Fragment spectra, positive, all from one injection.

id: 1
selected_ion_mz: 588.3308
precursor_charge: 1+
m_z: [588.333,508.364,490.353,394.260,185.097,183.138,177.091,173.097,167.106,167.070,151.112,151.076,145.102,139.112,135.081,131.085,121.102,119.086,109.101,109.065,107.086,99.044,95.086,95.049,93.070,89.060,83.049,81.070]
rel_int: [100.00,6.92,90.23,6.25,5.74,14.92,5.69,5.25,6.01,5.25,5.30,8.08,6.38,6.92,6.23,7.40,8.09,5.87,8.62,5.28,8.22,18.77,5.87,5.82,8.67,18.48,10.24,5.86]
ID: Fragments with one fitting formula: 151.112 C10H15O+, 145.102 C11H13+, 139.112 C9H15O+, 135.081 C9H11O+, 131.085 C10H11+, 121.102 C9H13+, 119.086 C9H11+, 109.101 C8H13+, 109.065 C7H9O+, 107.086 C8H11+, 95.086 C7H11+, 95.049 C6H7O+, 93.070 C7H9+, 89.060 C4H9O2+, 83.049 C5H7O+, 81.070 C6H9+. Often a marker: 89.060 (polyethylene glycol unit); isomers are possible. Elutes at 423 s.

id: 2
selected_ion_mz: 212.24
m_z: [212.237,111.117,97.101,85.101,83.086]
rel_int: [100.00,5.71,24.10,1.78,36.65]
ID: No confident match or formula. Elutes at 555 s.

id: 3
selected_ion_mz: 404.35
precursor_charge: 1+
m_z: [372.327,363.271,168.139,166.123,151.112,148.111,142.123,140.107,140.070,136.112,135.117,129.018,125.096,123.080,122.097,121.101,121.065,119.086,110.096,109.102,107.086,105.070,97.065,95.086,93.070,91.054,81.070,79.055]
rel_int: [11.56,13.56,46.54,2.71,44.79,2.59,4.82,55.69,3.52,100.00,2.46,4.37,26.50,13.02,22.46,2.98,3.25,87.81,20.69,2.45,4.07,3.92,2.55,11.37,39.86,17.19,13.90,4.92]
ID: Fragments with one fitting formula: 168.139 C10H18NO+, 151.112 C10H15O+, 140.107 C8H14NO+, 136.112 C9H14N+, 125.096 C8H13O+, 123.080 C8H11O+, 122.097 C8H12N+, 119.086 C9H11+, 110.096 C7H12N+, 95.086 C7H11+, 93.070 C7H9+, 91.054 C7H7+, 81.070 C6H9+. Often a marker: 91.054 (benzyl or tropylium); isomers are possible. Elutes at 696 s.

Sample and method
Source given for the study: environmental samples
Acquired on: Q Exactive
Preparation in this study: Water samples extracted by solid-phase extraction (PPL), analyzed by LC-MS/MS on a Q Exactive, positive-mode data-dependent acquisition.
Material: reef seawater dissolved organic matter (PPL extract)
Extract: solid-phase extraction (PPL)
Setting: coral reef, Moorea
Data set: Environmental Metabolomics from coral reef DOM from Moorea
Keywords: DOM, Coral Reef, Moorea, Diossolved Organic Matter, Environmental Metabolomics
